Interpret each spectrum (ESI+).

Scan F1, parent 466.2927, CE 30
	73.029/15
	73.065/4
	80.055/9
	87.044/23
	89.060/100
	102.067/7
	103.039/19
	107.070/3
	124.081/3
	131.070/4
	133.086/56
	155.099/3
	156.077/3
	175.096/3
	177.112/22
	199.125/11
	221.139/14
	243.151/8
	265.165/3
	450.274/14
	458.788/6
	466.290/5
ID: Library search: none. Formula: undetermined. By mass alone: 103.039 C4H7O3+, 89.060 C4H9O2+, 87.044 C4H7O2+, 73.029 C3H5O2+. Possible markers: 89.060 (polyethylene glycol unit). Elutes at 8.3 min.

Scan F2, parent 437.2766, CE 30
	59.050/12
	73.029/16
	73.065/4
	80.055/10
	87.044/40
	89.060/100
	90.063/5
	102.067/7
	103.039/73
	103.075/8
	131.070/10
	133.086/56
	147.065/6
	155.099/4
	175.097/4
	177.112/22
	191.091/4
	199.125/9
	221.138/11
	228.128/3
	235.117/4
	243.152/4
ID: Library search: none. Formula: undetermined. By mass alone: 147.065 C6H11O4+, 131.070 C6H11O3+, 103.075 C5H11O2+, 103.039 C4H7O3+, 89.060 C4H9O2+, 87.044 C4H7O2+, 73.029 C3H5O2+, 59.050 C3H7O+. Possible markers: 89.060 (polyethylene glycol unit). The spectrum may be mixed. Elutes at 8.3 min.

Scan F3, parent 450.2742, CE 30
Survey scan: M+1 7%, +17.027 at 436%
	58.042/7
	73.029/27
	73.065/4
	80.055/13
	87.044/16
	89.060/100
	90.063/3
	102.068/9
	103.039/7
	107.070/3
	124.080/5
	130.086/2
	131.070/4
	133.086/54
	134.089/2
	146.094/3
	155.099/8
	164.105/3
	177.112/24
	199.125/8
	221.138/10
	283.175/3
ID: Likely multiply charged ion. This ion alone may not settle the call. Elutes at 8.3 min.

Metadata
Instrument: Thermo Scientific Q Exactive Plus
Repository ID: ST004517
